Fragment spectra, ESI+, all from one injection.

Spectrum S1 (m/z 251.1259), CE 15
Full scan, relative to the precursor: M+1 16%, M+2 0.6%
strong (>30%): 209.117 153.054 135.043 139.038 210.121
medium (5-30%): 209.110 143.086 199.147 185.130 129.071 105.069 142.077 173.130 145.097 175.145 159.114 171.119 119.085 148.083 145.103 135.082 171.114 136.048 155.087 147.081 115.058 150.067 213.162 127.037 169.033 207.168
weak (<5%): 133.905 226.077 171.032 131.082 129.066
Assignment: Likely formula C14H18O4 ([M+H]+, ion C14H19O4+). RT 7.0 min.
Peak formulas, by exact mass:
  209.117 C12H17O3+ (C2H2O lost)
  171.119 C13H15+ (CH4O4 lost)
  155.087 C12H11+ (C2H8O4 lost)
  153.054 C8H9O3+ (C6H10O lost)
  147.081 C10H11O+
  145.103 C11H13+
  143.086 C11H11+
  135.043 C8H7O2+
  129.071 C10H9+
  119.085 C9H11+
  105.069 C8H9+

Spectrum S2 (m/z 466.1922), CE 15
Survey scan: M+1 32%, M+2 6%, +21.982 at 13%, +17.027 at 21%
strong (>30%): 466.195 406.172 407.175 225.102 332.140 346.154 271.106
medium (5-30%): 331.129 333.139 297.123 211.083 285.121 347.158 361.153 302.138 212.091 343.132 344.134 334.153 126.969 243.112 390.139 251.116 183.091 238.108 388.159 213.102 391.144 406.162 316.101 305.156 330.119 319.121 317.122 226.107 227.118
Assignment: Losses from the precursor: C2H4O2 to 406.172, C5H8O4 to 334.153. RT 6.8 min.

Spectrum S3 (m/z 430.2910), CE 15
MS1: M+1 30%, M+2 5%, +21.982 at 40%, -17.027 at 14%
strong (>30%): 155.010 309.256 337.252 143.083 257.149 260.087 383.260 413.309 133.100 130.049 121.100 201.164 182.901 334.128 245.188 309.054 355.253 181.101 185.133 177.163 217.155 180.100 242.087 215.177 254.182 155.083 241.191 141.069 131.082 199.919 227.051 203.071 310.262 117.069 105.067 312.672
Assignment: Tentative composition C26H40NO4+. A better scan would help confirm this. Much of the strong signal is not assigned to this ion. RT 6.7 min.

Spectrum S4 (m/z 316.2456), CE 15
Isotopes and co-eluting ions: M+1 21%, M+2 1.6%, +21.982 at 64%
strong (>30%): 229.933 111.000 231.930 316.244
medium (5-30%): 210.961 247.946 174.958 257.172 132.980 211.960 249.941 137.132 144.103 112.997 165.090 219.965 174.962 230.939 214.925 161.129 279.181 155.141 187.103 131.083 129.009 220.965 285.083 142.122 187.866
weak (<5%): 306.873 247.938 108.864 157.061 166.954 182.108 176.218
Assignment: Tentative composition C17H34NO4+. Much of the strong signal is not assigned to this ion. RT 6.8 min.

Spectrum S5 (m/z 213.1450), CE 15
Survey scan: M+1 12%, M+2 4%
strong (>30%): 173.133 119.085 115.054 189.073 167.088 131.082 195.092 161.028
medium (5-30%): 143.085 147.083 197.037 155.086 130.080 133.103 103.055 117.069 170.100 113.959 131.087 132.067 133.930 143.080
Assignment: No confident match or formula. RT 6.8 min.

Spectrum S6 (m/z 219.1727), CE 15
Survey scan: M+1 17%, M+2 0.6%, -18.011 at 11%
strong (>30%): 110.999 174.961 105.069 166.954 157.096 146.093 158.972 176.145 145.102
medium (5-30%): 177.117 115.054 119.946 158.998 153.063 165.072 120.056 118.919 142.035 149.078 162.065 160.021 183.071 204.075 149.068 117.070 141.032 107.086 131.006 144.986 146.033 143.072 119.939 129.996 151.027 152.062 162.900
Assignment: Tentative composition C15H23O+. A better scan would help confirm this. Much of the strong signal is not assigned to this ion. RT 6.9 min.

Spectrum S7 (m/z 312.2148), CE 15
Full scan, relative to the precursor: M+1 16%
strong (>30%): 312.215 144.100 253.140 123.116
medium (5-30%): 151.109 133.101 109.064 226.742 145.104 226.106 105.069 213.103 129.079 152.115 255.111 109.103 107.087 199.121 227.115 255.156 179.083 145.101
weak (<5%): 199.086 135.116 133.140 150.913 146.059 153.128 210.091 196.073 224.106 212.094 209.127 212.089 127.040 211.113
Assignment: Tentative composition C17H30NO4+. A better scan would help confirm this. RT 6.6 min.

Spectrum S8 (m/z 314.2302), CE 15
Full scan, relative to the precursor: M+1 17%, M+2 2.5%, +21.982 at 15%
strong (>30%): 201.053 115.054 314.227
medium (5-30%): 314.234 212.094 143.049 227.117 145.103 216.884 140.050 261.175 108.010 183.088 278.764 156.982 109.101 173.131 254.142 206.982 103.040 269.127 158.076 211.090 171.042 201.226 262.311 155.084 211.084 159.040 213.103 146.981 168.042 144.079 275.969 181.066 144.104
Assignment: Tentative composition C17H32NO4+. A better scan would help confirm this. Much of the strong signal is not assigned to this ion. RT 6.6 min.

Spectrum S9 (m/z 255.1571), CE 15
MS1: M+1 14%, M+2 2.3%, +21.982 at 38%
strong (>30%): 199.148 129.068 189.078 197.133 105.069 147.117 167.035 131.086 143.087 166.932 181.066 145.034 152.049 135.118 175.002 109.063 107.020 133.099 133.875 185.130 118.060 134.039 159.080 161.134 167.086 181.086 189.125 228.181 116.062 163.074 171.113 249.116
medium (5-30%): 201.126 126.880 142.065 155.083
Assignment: Tentative composition C14H23O4+. A better scan would help confirm this. Much of the strong signal is not assigned to this ion. RT 6.8 min.

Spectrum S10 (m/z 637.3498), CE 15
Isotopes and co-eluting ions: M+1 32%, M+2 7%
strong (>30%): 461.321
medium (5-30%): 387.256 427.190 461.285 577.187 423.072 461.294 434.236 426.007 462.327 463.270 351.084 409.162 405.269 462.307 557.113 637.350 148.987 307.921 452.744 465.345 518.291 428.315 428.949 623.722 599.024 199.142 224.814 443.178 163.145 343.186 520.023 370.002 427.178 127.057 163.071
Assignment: Tentative composition C32H54NaO11+. A better scan would help confirm this. RT 6.9 min.
Peak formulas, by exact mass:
  637.350 precursor
  465.345 C24H49O8+
  461.321 C26H46NaO5+
  461.294 C27H41O6+
  461.285 C25H42NaO6+
  427.190 C19H32NaO9+
  387.256 C24H35O4+
  343.186 C19H28NaO4+

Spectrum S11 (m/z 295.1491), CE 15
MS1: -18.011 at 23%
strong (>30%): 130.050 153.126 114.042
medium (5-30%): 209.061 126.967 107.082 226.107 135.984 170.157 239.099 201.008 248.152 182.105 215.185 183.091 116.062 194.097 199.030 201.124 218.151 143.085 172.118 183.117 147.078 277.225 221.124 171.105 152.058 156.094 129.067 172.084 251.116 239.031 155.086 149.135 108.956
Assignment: Losses from the precursor: HPO3 to 215.185. Small ions: 172.118 C6H14N5O+, 155.086 C12H11+, 130.050 C5H8NO3+. RT 6.7 min.

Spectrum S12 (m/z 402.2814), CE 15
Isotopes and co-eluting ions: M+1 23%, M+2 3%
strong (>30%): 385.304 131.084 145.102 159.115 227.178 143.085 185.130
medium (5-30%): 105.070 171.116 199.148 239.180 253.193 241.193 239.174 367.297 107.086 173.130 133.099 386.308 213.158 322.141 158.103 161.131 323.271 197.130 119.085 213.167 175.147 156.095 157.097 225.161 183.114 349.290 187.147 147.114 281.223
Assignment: Small ions: 145.102 C11H13+, 107.086 C8H11+. RT 6.8 min.

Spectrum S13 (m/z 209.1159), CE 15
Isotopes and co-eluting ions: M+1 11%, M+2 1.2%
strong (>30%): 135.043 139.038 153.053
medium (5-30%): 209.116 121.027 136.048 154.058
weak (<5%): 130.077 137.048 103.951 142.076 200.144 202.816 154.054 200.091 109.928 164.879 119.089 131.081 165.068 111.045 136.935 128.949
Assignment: Likely formula C12H16O3 ([M+H]+, ion C12H17O3+). RT 7.0 min.
Peak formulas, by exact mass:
  209.116 precursor
  153.053 C8H9O3+ (C4H8 lost)
  139.038 C7H7O3+ (C5H10 lost)
  135.043 C8H7O2+ (C4H10O lost)

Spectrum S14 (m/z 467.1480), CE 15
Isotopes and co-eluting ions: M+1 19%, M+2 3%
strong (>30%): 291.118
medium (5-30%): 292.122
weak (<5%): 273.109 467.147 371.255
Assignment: Tentative composition C20H28NaO11+. RT 7.0 min.
Peak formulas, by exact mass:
  291.118 C14H20NaO5+

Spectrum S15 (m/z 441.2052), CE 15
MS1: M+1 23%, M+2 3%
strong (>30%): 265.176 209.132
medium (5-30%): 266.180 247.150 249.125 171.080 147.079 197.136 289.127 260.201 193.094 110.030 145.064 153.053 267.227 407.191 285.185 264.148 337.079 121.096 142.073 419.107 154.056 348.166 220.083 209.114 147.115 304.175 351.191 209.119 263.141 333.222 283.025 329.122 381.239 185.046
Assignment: Likely formula C20H34O9 ([M+Na]+, ion C20H34NaO9+). A better scan would help confirm this. RT 6.9 min.
Peak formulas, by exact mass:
  285.185 C19H25O2+
  265.176 C14H26NaO3+
  209.119 C12H17O3+
  209.114 C10H18NaO3+
  185.046 C8H9O5+
  153.053 C6H10NaO3+
  147.079 C8H12NaO+
  145.064 C10H9O+

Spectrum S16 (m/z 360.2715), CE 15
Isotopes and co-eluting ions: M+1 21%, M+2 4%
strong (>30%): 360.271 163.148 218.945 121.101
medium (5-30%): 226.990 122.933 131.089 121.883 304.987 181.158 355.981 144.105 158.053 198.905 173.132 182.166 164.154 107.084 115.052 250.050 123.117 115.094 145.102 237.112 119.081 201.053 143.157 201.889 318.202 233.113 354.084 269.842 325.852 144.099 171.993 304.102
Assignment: Small ions: 163.148 C12H19+, 145.102 C11H13+, 123.117 C9H15+. RT 6.7 min.

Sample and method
MS platform: Waters SYNAPT G2-S
